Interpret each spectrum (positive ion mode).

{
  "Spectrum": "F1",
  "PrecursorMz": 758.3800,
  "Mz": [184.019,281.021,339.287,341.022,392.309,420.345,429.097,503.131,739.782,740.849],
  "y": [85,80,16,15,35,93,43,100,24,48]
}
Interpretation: Best ion formula, uncertain: C38H56N5O9S+. Elutes at 63.9 min.
Structure candidates for C38H55N5O9S [M+H]+, most likely first: 47% Vaniprevir, CCC1CC1(NC(=O)C1CC2CN1C(=O)C(C(C)(C)C)N=C(O)OCC(C)(C)CCCCc1cccc3c1CN(C3)C(=O)O2)C(=O)NS(=O)(=O)C1CC1; 53% something else

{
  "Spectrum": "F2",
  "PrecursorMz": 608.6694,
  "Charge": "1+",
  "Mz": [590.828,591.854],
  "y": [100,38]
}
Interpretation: Reads as inorganic or metal-containing ion. This scan alone may not settle the call. Elutes at 72.1 min.

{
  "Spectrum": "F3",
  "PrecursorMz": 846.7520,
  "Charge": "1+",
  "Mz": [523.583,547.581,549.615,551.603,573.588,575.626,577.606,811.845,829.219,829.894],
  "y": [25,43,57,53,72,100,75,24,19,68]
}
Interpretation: The ion is C53H100NO6+. This scan alone may not settle the call. Elutes at 69.8 min.

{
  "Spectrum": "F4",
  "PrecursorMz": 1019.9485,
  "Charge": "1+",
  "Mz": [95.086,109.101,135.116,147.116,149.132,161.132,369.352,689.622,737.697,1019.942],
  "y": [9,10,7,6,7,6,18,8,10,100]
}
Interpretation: Small ions: 161.132 C12H17+, 149.132 C11H17+, 147.116 C11H15+, 135.116 C10H15+, 109.101 C8H13+, 95.086 C7H11+. Formula: undetermined. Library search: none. Elutes at 72.7 min.

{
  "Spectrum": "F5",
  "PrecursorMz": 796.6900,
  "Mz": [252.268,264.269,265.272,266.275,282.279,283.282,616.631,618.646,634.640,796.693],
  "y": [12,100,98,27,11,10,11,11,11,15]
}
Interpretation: Precursor loses C6H10O5 to 634.640, C6H12O6 to 616.631. Formula: undetermined. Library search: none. Elutes at 63.3 min.

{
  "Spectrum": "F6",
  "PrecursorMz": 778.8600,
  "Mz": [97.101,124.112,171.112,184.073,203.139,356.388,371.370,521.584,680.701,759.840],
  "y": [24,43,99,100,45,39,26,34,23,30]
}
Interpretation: Small ions: 124.112 C8H14N+, 97.101 C7H13+. Formula: undetermined. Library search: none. Elutes at 72.5 min.

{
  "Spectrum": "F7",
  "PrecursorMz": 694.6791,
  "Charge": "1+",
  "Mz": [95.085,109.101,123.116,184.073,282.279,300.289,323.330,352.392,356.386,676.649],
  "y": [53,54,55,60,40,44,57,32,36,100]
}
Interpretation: Small ions: 123.116 C9H15+, 109.101 C8H13+, 95.085 C7H11+. Formula: undetermined. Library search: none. Elutes at 64.7 min.

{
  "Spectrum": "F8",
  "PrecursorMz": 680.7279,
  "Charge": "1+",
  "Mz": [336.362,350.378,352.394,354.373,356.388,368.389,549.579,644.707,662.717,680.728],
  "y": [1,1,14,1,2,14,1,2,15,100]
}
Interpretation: Reads as inorganic or metal-containing ion. This scan alone may not settle the call. Elutes at 66.7 min.

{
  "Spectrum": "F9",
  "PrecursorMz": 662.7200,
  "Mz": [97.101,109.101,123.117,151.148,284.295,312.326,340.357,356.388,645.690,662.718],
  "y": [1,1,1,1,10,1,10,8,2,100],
  "assignment": ["C7H13+","C8H13+","C9H15+","C11H19+","C18H38NO+","C20H42NO+","C22H46NO+","C23H50NO+","C45H89O+ (loss of NH3)","precursor"]
}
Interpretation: Best ion formula, uncertain: C45H92NO+. Elutes at 70.3 min.
Structure candidates for C45H91NO [M+H]+, most likely first: 17% CCCCCCCCCCCCCCCCCCCCCCCNC(=O)CCCCCCCCCCCCCCCCCCCCC (in silico); 83% something else

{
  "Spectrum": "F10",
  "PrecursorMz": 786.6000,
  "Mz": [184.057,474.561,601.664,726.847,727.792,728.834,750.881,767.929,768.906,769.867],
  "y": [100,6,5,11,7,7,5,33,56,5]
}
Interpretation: Best ion formula, uncertain: C44H85NO8P+. Elutes at 68.0 min.

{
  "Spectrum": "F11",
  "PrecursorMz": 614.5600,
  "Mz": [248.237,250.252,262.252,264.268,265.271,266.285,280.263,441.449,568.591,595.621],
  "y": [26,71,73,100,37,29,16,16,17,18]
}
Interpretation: Formula: undetermined. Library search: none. Elutes at 61.2 min.

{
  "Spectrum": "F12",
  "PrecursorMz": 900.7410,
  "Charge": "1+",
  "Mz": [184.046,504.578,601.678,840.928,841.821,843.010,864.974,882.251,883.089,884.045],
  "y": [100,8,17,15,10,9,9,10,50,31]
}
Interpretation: Best ion formula, uncertain: C52H103NO8P+. This scan alone may not settle the call. Elutes at 79.5 min.

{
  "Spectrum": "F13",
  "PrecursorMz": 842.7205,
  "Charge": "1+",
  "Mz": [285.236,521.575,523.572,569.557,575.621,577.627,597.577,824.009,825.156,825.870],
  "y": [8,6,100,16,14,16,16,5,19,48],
  "assignment": ["","","","","","C40H81O+","C38H77O4+","","",""]
}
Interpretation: Best ion formula, uncertain: C53H96NO6+. Class: Glycerolipids. Elutes at 68.6 min.

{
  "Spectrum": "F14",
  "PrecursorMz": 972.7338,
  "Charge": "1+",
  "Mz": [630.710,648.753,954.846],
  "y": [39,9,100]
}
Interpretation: The ion is C54H102NO13+. This scan alone may not settle the call. Some main peaks are unassigned, so the spectrum may be mixed. Elutes at 60.8 min.

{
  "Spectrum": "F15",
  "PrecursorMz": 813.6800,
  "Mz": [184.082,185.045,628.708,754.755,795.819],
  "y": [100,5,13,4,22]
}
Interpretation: Best ion formula, uncertain: C47H94N2O6P+. Another ion of the same compound would help confirm this. Elutes at 60.6 min.

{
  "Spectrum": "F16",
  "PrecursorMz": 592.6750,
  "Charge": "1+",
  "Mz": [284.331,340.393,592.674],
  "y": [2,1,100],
  "assignment": ["C19H42N+","C23H50N+","precursor"]
}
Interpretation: The ion is C41H86N+. This scan alone may not settle the call. Elutes at 74.2 min.
Structure candidates for C41H85N [M+H]+, most likely first: 7% N-methyl-N-octadecyl-4-octyltetradecan-1-amine, CCCCCCCCCCCCCCCCCCN(C)CCCC(CCCCCCCC)CCCCCCCCCC; 5% N-methyl-N-octadecyldocosan-1-amine, CCCCCCCCCCCCCCCCCCCCCCN(C)CCCCCCCCCCCCCCCCCC; 88% something else

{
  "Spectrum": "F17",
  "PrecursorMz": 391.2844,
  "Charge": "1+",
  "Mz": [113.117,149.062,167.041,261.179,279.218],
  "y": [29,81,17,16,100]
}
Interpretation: Best ion formula, uncertain: C24H39O4+. This scan alone may not settle the call. Some main peaks are unassigned, so the spectrum may be mixed. Elutes at 62.9 min.

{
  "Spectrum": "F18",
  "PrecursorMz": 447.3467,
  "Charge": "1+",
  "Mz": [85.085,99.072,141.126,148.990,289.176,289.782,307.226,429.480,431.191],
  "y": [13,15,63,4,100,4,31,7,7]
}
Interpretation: Best ion formula, uncertain: C28H47O4+. Elutes at 64.4 min.

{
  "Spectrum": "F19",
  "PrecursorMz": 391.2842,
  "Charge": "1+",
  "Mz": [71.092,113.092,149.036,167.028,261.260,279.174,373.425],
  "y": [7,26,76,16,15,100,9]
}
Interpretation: Best ion formula, uncertain: C24H39O4+. Some main peaks are unassigned, so the spectrum may be mixed. Elutes at 74.7 min.

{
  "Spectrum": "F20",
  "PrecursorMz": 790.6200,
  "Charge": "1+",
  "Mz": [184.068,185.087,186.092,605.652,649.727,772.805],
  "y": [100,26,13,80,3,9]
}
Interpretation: Best ion formula, uncertain: C47H84NO8+. Some main peaks are unassigned, so the spectrum may be mixed. Elutes at 61.1 min.

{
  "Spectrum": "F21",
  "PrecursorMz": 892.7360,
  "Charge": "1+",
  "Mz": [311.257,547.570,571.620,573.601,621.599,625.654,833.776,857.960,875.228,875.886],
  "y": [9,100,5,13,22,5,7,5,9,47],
  "assignment": ["C19H35O3+","","C41H79+","","C44H77O+","","","","",""]
}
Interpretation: Best ion formula, uncertain: C57H98NO6+. Elutes at 68.2 min.

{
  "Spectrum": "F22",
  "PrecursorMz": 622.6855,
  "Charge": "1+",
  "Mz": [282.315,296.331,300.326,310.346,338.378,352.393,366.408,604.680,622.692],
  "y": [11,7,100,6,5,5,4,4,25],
  "assignment": ["C19H40N+","C20H42N+","C19H42NO+","C21H44N+","C23H48N+","C24H50N+","","C42H86N+ (loss of H2O)","precursor"]
}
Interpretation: Best ion formula, uncertain: C42H88NO+. Elutes at 73.4 min.

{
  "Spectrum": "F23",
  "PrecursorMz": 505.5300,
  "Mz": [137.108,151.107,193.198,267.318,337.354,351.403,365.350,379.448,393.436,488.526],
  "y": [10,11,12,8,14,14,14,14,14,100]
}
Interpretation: The ion is C35H69O+. This scan alone may not settle the call. Elutes at 65.2 min.

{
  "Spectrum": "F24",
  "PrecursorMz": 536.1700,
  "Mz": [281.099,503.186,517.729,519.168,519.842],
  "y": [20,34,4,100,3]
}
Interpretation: Reads as siloxane background ion. This scan alone may not settle the call. Elutes at 77.7 min.

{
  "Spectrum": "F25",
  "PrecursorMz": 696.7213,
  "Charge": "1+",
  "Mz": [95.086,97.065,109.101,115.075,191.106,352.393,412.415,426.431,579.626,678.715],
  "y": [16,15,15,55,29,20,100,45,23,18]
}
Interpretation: Small ions: 109.101 C8H13+, 95.086 C7H11+. Formula candidates: C45H94NO3+, score 0.39. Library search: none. Elutes at 68.4 min.

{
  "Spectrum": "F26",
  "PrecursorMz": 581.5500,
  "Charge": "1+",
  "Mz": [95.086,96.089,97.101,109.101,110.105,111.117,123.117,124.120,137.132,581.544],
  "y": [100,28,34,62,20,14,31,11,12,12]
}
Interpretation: Small ions: 137.132 C10H17+, 123.117 C9H15+, 111.117 C8H15+, 109.101 C8H13+, 97.101 C7H13+, 95.086 C7H11+. Formula candidates: C37H73O4+, score 0.47. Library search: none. Elutes at 63.2 min.

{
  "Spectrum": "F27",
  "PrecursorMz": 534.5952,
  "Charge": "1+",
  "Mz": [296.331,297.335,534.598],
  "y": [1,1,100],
  "assignment": ["C20H42N+","","precursor"]
}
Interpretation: Best ion formula, uncertain: C37H76N+. Elutes at 67.8 min.

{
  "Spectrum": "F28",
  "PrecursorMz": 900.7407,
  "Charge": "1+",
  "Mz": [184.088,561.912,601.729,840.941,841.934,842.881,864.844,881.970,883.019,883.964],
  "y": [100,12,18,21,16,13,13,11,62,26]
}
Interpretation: Best ion formula, uncertain: C52H103NO8P+. Elutes at 78.4 min.

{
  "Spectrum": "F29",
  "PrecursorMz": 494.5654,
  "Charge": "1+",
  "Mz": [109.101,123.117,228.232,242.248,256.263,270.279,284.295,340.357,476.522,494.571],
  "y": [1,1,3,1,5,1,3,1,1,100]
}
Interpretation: Small ions: 123.117 C9H15+, 109.101 C8H13+. Formula: undetermined. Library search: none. Elutes at 61.8 min.

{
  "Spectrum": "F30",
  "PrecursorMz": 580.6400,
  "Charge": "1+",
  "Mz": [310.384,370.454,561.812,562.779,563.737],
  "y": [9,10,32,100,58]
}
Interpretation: The ion is C39H82NO+. This scan alone may not settle the call. Elutes at 68.1 min.

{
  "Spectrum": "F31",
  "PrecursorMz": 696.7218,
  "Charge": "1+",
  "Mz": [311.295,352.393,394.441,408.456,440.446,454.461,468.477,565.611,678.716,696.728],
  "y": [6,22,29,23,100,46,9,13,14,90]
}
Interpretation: Formula candidates: C45H94NO3+, score 0.43. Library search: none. Elutes at 67.4 min.

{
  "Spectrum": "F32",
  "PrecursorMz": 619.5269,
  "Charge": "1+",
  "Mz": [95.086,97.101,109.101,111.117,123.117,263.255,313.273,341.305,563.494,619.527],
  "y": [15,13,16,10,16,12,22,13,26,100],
  "assignment": ["C7H11+","C7H13+","C8H13+","C8H15+","C9H15+","","C19H37O3+","C21H41O3+","","precursor"]
}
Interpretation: The ion is C37H72NaO5+. Class: Glycerolipids. Elutes at 63.1 min.

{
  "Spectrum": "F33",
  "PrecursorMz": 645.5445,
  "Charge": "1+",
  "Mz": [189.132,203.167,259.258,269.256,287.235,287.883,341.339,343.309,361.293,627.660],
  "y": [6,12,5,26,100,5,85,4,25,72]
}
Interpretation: Best ion formula, uncertain: C41H73O5+. This scan alone may not settle the call. Elutes at 61.5 min.

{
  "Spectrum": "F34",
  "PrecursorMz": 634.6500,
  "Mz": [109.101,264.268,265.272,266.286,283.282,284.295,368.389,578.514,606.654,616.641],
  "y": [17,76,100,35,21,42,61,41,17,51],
  "assignment": ["C8H13+","C18H34N+","","C18H36N+","","C18H38NO+","C24H50NO+","","C41H84NO+ (loss of CO)","C42H82NO+ (loss of H2O)"]
}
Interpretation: Best ion formula, uncertain: C42H84NO2+. Elutes at 66.4 min.

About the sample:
Species: Homo sapiens
Acquired on: LTQ Orbitrap Velos
Study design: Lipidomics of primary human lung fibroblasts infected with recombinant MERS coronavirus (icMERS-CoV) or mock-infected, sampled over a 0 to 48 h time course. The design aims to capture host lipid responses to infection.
Sample: material: primary lung fibroblasts; treatment: mock infection (control); method: lipidomics LC-MS/MS, HSST3 column, positive mode; time: 48 h
Data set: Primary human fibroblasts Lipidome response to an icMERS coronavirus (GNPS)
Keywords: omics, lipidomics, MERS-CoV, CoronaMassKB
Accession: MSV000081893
